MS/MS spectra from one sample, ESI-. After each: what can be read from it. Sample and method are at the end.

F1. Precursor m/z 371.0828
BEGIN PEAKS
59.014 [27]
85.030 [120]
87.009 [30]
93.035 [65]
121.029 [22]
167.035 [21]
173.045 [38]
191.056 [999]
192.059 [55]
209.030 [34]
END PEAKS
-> Small ions: 93.035 C6H5O-, 85.030 C4H5O2-. CE 27.5.

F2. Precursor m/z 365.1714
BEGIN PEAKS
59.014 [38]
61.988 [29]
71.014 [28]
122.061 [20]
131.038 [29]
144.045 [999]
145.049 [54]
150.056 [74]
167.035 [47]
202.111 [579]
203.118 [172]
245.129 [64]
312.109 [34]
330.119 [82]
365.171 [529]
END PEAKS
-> Formula candidates: C18H25N2O6-, score 0.19. Mass differences fit C6H10O5 to 203.118. Small ions: 150.056 C8H8NO2-, 144.045 C9H6NO-. CE 27.5.

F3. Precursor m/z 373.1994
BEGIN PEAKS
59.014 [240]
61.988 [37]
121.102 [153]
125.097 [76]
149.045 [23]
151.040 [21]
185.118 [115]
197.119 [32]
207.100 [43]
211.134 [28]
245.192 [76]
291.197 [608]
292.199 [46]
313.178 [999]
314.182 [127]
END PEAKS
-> Mass differences fit C2H4O2 to 313.178. Small ions: 125.097 C8H13O-, 121.102 C9H13-, 59.014 C2H3O2-. CE 27.5.

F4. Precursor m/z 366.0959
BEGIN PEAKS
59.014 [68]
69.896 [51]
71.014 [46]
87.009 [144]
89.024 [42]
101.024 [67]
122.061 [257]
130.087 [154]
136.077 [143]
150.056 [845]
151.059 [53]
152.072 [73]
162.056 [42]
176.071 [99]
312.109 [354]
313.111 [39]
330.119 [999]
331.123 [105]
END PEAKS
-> C14H21ClNO8-; most likely C14H21NO8 as [M+Cl]-. No structure assigned. Estimated probability 0.77. CE 27.5.
Peak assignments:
- 330.119: C14H20NO8- (loss of HCl)
- 312.109: C14H18NO7- (loss of H3ClO)
- 162.056: C9H8NO2-
- 152.072: C8H10NO2-
- 150.056: C8H8NO2-
- 136.077: C8H10NO-
- 130.087: C6H12NO2-
- 122.061: C7H8NO-
- 101.024: C4H5O3-
- 89.024: C3H5O3-
- 87.009: C3H3O3-
- 71.014: C3H3O2-
- 59.014: C2H3O2-
Chance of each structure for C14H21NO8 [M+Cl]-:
- Cc1ncc(COCC2OC(O)C(O)C(O)C2O)c(CO)c1O, p=6%
- Pyridoxine + O-Hex, Cc1ncc(COC2OC(CO)C(O)C(O)C2O)c(CO)c1O, p=6%
- something else, p=88%

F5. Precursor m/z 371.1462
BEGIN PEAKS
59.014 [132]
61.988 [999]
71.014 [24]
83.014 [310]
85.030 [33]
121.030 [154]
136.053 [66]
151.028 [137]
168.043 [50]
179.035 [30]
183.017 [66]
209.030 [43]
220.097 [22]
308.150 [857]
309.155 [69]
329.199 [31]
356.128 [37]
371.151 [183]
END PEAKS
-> Best ion formula, uncertain: C16H23N2O8-. Estimated probability 0.60. CE 27.5.
Peak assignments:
- 371.151: precursor
- 209.030: C6H9O8-
- 151.028: C7H5NO3-•
- 121.030: C7H5O2-
- 83.014: C4H3O2-
- 59.014: C2H3O2-

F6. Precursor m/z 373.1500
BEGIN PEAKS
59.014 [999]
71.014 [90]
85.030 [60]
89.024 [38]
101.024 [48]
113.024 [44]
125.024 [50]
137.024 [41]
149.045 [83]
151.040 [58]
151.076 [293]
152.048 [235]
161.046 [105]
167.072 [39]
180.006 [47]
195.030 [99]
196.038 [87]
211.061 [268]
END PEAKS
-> C17H25O9-; most likely C15H22O7 as [M+CH3COO]-. No structure assigned. Estimated probability 0.84. CE 27.5.
Peak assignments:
- 211.061: C10H11O5-
- 195.030: C9H7O5-
- 161.046: C6H9O5-
- 152.048: C8H8O3-•
- 151.076: C9H11O2-
- 151.040: C8H7O3-
- 149.045: C5H9O5-
- 137.024: C7H5O3-
- 125.024: C6H5O3-
- 113.024: C5H5O3-
- 101.024: C4H5O3-
- 85.030: C4H5O2-
- 71.014: C3H3O2-
- 59.014: C2H3O2-

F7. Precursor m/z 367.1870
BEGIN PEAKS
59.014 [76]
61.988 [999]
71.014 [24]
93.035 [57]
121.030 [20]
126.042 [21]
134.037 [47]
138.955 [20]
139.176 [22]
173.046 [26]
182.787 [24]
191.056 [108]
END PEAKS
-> Formula candidates: C18H27N2O6-, score 0.44. Small ions: 93.035 C6H5O-, 59.014 C2H3O2-. CE 27.5.

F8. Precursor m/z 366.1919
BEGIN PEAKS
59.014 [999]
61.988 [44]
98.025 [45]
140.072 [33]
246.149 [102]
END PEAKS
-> C19H28NO6-; most likely C19H29NO6 as [M-H]-. No structure assigned. Estimated probability 0.83. CE 27.5.
Peak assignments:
- 98.025: C4H4NO2-
- 59.014: C2H3O2-

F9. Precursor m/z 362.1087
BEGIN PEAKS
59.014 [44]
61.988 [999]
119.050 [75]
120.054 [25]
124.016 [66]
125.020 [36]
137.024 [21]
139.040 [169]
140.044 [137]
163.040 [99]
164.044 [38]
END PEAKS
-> Formula candidates: C14H20NO10-, score 0.43. Small ions: 139.040 C7H7O3-. CE 27.5.

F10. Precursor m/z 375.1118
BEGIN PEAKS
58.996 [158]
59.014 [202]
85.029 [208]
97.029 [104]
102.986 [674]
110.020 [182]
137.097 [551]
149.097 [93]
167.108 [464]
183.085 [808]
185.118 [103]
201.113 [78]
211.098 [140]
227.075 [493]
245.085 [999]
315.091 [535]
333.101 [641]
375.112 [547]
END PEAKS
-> Mass differences fit C2H2O to 333.101, C2H4O2 to 315.091. Small ions: 149.097 C10H13O-, 137.097 C9H13O-, 97.029 C5H5O2-, 85.029 C4H5O2-, 59.014 C2H3O2-. CE 27.5.

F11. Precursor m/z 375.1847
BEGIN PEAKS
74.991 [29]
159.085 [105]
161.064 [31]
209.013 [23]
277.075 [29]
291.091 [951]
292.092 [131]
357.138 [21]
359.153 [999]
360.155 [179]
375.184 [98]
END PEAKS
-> Formula candidates: C20H28N2O3P-, score 0.50. The first would be C20H29N2O3P as [M-H]-. If C20H28N2O3P-: main product ions: 359.153 C19H24N2O3P-, 291.091 C14H16N2O3P-. CE 27.5.

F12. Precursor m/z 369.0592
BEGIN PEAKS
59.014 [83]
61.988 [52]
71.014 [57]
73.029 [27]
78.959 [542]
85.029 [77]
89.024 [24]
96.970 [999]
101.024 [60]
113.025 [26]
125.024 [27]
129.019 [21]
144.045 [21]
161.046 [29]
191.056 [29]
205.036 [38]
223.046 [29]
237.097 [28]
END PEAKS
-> Best ion formula, uncertain: C12H18O11P-. Estimated probability 0.63. CE 27.5.
Peak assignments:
- 101.024: C4H5O3-
- 96.970: H2O4P-
- 85.029: C4H5O2-
- 78.959: O3P-
- 71.014: C3H3O2-
- 59.014: C2H3O2-

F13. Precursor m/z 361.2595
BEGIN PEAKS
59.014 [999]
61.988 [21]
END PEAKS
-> Best ion formula, uncertain: C19H37O6-. Estimated probability 0.87. CE 27.5.
Peak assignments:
- 59.014: C2H3O2-

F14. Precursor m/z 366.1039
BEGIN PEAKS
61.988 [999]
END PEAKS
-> Formula candidates: C13H20NO11-, score 0.71. CE 27.5.

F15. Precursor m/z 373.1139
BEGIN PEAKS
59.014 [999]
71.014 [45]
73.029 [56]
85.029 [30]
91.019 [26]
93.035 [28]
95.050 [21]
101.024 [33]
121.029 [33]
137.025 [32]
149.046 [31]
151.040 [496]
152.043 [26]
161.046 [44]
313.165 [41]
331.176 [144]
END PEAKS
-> Tentatively COC(=O)c1ccccc1OC1OC(CO)C(O)C(O)C1O or a related isomer (C14H18O8, [M+CH3COO]-). Estimated probability 0.52. CE 27.5.
Peak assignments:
- 161.046: C6H9O5-
- 151.040: C8H7O3-
- 73.029: C3H5O2-
- 71.014: C3H3O2-
- 59.014: C2H3O2-
Chance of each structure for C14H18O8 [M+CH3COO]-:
- COC(=O)c1ccccc1OC1OC(CO)C(O)C(O)C1O, p=52%
- something else, p=48%

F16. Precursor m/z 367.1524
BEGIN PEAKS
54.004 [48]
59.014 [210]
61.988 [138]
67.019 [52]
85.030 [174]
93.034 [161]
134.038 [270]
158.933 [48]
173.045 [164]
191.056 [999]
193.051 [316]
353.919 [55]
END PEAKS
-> Formula candidates: C17H23N2O7-, score 0.10. Small ions: 85.030 C4H5O2-, 67.019 C4H3O-, 59.014 C2H3O2-. CE 27.5.

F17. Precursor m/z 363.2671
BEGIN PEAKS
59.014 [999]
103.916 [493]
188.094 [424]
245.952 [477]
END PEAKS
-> Best ion formula, uncertain: C20H40ClO3-. Much of the strong signal is not assigned to this ion. CE 27.5.

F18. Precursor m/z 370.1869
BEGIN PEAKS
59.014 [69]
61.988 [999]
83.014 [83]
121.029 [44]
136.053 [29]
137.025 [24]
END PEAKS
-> Formula candidates: C18H28NO7-, score 0.81. If C18H28NO7-: assigned ions: 121.029 C7H5O2-, 83.014 C4H3O2-, 59.014 C2H3O2-. CE 27.5.

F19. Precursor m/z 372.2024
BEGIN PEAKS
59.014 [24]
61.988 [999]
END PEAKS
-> Formula candidates: C18H30NO7-, score 0.79. CE 27.5.

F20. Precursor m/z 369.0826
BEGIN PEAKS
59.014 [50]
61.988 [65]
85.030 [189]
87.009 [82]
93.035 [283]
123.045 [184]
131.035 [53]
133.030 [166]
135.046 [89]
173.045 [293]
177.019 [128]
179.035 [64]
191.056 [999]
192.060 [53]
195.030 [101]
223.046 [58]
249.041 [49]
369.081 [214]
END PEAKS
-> Tentatively O=C(C=Cc1ccc(O)c(O)c1O)OC1CC(O)(C(=O)O)CC(O)C1O or a related isomer (C16H18O10, [M-H]-). Class: Organooxygen compounds. Estimated probability 0.50. CE 27.5.
Peak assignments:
- 369.081: precursor
- 249.041: C12H9O6-
- 223.046: C7H11O8-
- 195.030: C9H7O5-
- 191.056: C7H11O6-
- 179.035: C9H7O4-
- 177.019: C9H5O4-
- 173.045: C7H9O5-
- 135.046: C8H7O2-
- 133.030: C8H5O2-
- 131.035: C5H7O4-
- 123.045: C7H7O2-
- 93.035: C6H5O-
- 87.009: C3H3O3-
- 85.030: C4H5O2-
- 59.014: C2H3O2-

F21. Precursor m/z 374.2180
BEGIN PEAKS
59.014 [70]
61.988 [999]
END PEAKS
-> Formula candidates: C18H32NO7-, score 0.65. Small ions: 59.014 C2H3O2-. CE 27.5.

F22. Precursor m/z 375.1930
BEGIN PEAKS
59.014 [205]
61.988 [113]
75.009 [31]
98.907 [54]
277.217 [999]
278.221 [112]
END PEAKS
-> Mass differences fit H3PO4 to 277.217. Small ions: 59.014 C2H3O2-. CE 27.5.

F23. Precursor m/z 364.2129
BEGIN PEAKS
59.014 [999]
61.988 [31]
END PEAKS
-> C20H30NO5-; most likely C20H31NO5 as [M-H]-. No structure assigned. Estimated probability 0.88. CE 27.5.
Peak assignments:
- 59.014: C2H3O2-
Chance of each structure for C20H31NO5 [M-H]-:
- CC(=O)OC1CC2C(OC(C)=O)C(C)CC34C1CCCN3CCCC24O, p=26%
- something else, p=74%

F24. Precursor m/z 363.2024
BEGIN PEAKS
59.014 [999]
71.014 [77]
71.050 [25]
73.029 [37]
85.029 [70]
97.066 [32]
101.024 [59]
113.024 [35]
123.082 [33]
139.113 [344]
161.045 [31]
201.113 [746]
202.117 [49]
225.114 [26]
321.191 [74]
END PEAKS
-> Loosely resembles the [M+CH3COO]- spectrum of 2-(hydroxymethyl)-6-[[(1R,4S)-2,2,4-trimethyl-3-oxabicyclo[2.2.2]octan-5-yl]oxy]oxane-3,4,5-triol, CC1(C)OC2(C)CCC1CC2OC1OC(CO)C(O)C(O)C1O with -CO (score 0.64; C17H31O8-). Formula candidates: C17H31O8-, score 0.90. If C17H31O8-: peaks explained: 201.113 C10H17O4-, 139.113 C9H15O-, 101.024 C4H5O3-, 85.029 C4H5O2-, 71.014 C3H3O2-, 59.014 C2H3O2-. CE 27.5.

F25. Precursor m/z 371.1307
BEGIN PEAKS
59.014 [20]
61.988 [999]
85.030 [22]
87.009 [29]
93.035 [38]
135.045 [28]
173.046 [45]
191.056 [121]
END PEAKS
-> Formula candidates: C12H23N2O11-, score 0.73. If C12H23N2O11-: assigned ions: 191.056 C7H11O6-, 173.046 C7H9O5-. CE 27.5.

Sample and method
Study organism: Zanthoxylum armatum
Mass spectrometer: Q Exactive
Study: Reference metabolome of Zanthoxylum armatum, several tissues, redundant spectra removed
